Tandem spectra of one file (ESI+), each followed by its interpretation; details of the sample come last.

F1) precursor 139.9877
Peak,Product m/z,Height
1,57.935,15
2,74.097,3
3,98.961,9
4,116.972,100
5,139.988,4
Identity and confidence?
Likely inorganic or metal-containing ion. A better scan would help confirm this. Observed at 9.4 min.

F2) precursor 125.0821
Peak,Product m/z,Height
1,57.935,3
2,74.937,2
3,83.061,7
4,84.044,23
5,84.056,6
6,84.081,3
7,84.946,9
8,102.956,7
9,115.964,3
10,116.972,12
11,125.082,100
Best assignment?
Best ion formula, uncertain: C5H9N4+. Observed at 9.4 min.

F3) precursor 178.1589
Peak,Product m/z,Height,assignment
1,51.054,1,
2,56.993,1,
3,88.022,1,
4,134.097,8,C9H12N+
5,136.112,2,C9H14N+
6,156.165,1,
7,162.127,1,C11H16N+
8,178.159,100,precursor
Which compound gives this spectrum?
Likely formula C12H19N ([M+H]+, ion C12H20N+). A better scan would help confirm this. Observed at 9.4 min.
Candidates, with the chance of each: 6% triethyl(phenyl)azanium, CC[N+](CC)(CC)c1ccccc1 as [M]+ | 5% CCCC=CC=CC1=NCCCC1 as [M+H]+ (in silico) | 5% 5-ethyl-N-methyl-2-propan-2-ylaniline, CCc1ccc(C(C)C)c(NC)c1 as [M+H]+ | 5% N,N-diethyl-2,4-dimethylaniline, CCN(CC)c1ccc(C)cc1C as [M+H]+ | 79% not listed

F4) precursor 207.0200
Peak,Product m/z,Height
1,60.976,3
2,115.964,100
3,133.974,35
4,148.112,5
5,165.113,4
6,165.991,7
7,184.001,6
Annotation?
Likely inorganic or metal-containing ion. A better scan would help confirm this. Observed at 9.5 min.

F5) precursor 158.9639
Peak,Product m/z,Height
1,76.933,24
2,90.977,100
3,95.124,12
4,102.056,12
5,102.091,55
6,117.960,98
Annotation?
Likely inorganic or metal-containing ion. Observed at 9.5 min.

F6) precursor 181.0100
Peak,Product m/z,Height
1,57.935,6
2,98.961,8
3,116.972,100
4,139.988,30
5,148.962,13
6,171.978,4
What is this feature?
Likely inorganic or metal-containing ion. Observed at 9.5 min.

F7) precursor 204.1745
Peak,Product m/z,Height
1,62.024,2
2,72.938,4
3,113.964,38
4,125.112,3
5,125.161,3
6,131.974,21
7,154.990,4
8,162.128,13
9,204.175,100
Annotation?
Best ion formula, uncertain: C14H22N+. A better scan would help confirm this. Observed at 9.5 min.

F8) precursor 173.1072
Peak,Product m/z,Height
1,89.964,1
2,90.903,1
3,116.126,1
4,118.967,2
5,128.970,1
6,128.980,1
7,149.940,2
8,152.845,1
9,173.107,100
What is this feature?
Best ion formula, uncertain: C11H13N2+. A better scan would help confirm this. Observed at 9.5 min.

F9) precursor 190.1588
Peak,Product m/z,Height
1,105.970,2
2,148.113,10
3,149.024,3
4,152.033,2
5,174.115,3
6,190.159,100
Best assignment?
Composition C13H20N+; not identified further. A better scan would help confirm this. Observed at 9.5 min.

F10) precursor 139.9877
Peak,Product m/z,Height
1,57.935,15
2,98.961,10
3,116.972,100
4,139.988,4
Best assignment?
Likely inorganic or metal-containing ion. Observed at 9.5 min.

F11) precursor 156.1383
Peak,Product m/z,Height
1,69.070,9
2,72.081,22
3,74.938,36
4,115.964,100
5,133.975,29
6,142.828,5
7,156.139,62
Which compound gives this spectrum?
Likely formula C9H17NO ([M+H]+, ion C9H18NO+). Observed at 9.6 min.

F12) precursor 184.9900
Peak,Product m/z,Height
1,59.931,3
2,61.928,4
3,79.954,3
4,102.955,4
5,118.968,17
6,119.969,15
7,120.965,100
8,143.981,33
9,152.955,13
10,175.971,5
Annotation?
Likely inorganic or metal-containing ion. Observed at 9.6 min.

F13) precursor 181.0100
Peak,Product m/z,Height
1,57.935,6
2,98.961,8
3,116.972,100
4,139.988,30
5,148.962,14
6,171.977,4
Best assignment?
Likely inorganic or metal-containing ion. Observed at 9.6 min.

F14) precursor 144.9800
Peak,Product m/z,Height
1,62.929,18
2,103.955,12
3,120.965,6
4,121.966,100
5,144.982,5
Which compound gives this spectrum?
Likely inorganic or metal-containing ion. A better scan would help confirm this. Observed at 9.7 min.

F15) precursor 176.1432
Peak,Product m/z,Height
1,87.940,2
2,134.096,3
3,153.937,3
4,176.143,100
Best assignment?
Composition C12H18N+; not identified further. Observed at 9.7 min.

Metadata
Source: Rattus
MS platform: Q Exactive
Preparation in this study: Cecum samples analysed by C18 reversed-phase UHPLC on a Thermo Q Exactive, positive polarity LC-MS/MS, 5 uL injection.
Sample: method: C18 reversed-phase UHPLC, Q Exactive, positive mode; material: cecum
Study: SEED - Rat Cecum
Repository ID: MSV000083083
